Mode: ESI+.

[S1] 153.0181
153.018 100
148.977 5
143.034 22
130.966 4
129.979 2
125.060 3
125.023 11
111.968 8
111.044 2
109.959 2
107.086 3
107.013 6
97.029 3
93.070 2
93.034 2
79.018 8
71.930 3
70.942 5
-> Small ions: 125.023 C6H5O3+, 97.029 C5H5O2+, 93.034 C6H5O+, 79.018 C5H3O+. No confident formula. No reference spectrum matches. It comes off at 189 s.

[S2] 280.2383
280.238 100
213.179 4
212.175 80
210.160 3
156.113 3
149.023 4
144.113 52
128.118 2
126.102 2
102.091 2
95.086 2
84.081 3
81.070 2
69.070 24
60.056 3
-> Small ions: 144.113 C6H14N3O+, 69.070 C5H9+. No confident formula. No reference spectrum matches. It comes off at 189 s.

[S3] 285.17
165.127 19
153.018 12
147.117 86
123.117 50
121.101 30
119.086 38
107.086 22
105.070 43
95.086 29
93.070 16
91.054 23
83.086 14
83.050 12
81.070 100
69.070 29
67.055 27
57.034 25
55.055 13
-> Small ions: 147.117 C11H15+, 123.117 C9H15+, 121.101 C9H13+, 119.086 C9H11+, 107.086 C8H11+, 105.070 C8H9+, 95.086 C7H11+, 93.070 C7H9+, 91.054 C7H7+, 83.086 C6H11+, 83.050 C5H7O+, 81.070 C6H9+, 69.070 C5H9+, 67.055 C5H7+, 57.034 C3H5O+, 55.055 C4H7+. No confident formula. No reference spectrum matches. It comes off at 192 s.

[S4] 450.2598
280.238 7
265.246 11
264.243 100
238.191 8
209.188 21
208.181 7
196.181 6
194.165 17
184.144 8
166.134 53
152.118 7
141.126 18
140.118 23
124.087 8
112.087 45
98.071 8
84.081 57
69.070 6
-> Small ions: 166.134 C9H16N3+, 152.118 C8H14N3+, 140.118 C7H14N3+, 124.087 C6H10N3+, 112.087 C5H10N3+, 98.071 C4H8N3+, 84.081 C5H10N+, 69.070 C5H9+. No confident formula. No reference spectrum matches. It comes off at 194 s.

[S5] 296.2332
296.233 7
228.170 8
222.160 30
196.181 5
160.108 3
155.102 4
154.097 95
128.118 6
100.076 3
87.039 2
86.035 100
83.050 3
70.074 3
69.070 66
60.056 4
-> Small ions: 154.097 C7H12N3O+, 128.118 C6H14N3+, 69.070 C5H9+. No confident formula. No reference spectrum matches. It comes off at 194 s.

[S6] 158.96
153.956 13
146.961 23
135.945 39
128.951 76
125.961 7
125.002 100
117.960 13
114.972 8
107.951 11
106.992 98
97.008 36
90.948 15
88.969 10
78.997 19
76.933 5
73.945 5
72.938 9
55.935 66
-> Likely inorganic or metal-containing ion. It comes off at 192 s.

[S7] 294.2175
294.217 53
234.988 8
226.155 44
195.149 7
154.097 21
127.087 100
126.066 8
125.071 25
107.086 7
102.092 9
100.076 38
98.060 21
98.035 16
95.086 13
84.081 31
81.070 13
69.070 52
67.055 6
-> Small ions: 127.087 C6H11N2O+, 126.066 C5H8N3O+, 125.071 C6H9N2O+, 107.086 C8H11+, 102.092 C5H12NO+, 100.076 C5H10NO+, 98.060 C5H8NO+, 98.035 C3H4N3O+, 95.086 C7H11+, 84.081 C5H10N+, 81.070 C6H9+, 69.070 C5H9+, 67.055 C5H7+. No confident formula. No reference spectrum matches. It comes off at 191 s.

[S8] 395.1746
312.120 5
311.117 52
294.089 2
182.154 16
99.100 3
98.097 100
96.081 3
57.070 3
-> Small ions: 98.097 C6H12N+. No confident formula. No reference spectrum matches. It comes off at 194 s.

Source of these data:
Organism or sample type: Euphorbiaceae
Acquired on: Q-Exactive Plus
Preparation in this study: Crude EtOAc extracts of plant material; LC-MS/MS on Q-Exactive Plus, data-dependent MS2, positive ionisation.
Extract: ethyl acetate
Material: plant crude extract
Setting: New Caledonia
Method: Q-Exactive Plus, ddMS2, positive mode
Project: New Caledonian Euphorbiaceae part2
